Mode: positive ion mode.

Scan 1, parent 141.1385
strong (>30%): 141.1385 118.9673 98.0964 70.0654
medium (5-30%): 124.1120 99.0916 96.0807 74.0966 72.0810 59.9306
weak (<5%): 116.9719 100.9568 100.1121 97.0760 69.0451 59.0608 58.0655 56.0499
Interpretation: Likely formula C8H16N2 ([M+H]+, ion C8H17N2+). Retention 707 s.
Peak assignments: m/z 141.1385 C8H17N2+ (precursor) | m/z 124.1120 C8H14N+ (loss of NH3) | m/z 100.1121 C6H14N+ (loss of C2H3N) | m/z 99.0916 C5H11N2+ (loss of C3H6) | m/z 98.0964 C6H12N+ (loss of C2H5N) | m/z 97.0760 C5H9N2+ (loss of C3H8) | m/z 96.0807 C6H10N+ (loss of C2H7N) | m/z 74.0966 C4H12N+ (loss of C4H5N) | m/z 72.0810 C4H10N+ (loss of C4H7N) | m/z 70.0654 C4H8N+ (loss of C4H9N) | m/z 69.0451 C3H5N2+ (loss of C5H12) | m/z 59.0608 C2H7N2+ (loss of C6H10) | m/z 58.0655 C3H8N+ (loss of C5H9N) | m/z 56.0499 C3H6N+ (loss of C5H11N)

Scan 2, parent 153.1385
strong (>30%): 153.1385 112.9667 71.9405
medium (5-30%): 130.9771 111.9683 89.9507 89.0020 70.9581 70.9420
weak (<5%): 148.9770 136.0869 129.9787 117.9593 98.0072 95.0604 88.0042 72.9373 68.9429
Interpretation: Best ion formula, uncertain: C9H17N2+. Another ion of the same compound would help confirm this. Some main peaks are unassigned, so the spectrum may be mixed. Retention 708 s.

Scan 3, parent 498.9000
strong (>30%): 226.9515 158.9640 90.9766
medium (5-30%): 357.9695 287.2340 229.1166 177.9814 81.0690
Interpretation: Likely salt cluster ion: C7H3O10F6Na6+. Retention 708 s.

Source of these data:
MS platform: Q Exactive
Sample: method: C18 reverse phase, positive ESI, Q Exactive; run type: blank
Data set: ABX 3D Mouse Plates 17-21
Keywords: Antibiotics, mouse models
